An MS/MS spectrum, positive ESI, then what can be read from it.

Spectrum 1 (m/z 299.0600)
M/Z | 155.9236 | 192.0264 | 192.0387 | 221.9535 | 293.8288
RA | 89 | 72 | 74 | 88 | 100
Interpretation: Likely inorganic or metal-containing ion. Eluted at 3134 s.

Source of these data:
Sample origin: Mus musculus
Mass spectrometer: LTQ Orbitrap Velos
Study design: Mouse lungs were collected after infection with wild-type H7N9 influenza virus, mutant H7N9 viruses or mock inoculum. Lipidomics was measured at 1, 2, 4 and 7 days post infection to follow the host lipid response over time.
Run details: time: 1 days; method: lipidomics LC-MS/MS positive mode, LTQ Orbitrap Velos; material: lung
Dataset: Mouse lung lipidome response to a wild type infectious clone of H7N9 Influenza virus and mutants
Tags: omics, lipidomics, H7N9
Repository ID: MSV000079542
